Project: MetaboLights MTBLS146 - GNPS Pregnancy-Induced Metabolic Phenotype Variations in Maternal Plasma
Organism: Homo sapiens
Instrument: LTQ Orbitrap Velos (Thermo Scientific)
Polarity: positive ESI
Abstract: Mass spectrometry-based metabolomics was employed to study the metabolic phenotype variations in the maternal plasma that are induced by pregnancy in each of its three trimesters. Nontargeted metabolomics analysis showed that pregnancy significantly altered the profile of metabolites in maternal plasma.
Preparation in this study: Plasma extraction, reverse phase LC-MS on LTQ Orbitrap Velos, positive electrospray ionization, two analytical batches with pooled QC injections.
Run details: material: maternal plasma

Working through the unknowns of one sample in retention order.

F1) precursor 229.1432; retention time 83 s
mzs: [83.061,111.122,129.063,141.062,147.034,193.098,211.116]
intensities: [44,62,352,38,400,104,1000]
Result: Tentative composition C12H21O4+. A better scan would help confirm this. Some main peaks are unassigned, so the spectrum may be mixed.

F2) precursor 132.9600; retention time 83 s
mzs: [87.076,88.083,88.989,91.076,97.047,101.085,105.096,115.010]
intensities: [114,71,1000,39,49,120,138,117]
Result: Likely inorganic or metal-containing ion. A better scan would help confirm this.

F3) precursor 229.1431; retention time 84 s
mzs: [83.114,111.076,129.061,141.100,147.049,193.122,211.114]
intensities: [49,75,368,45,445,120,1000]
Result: Mass differences fit 2 H2O to 193.122. Tentative composition C12H21O4+. A better scan would help confirm this. Some main peaks are unassigned, so the spectrum may be mixed.

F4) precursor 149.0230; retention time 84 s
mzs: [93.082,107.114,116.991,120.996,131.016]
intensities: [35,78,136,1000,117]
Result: Tentative composition C8H5O3+. A better scan would help confirm this. Some main peaks are unassigned, so the spectrum may be mixed.

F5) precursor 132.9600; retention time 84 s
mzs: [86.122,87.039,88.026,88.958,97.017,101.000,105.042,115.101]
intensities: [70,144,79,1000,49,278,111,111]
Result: Likely inorganic or metal-containing ion. A better scan would help confirm this.

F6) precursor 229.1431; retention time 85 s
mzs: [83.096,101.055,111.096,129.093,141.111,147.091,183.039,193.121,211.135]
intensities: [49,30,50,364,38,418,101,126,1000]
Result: Mass differences fit 2 H2O to 193.121. Tentative composition C12H21O4+.

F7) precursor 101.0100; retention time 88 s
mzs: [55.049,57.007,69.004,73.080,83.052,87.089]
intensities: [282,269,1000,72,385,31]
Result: Likely inorganic or metal-containing ion. A better scan would help confirm this.

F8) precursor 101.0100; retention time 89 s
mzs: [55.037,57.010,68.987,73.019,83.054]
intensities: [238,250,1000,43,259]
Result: Likely inorganic or metal-containing ion. A better scan would help confirm this.
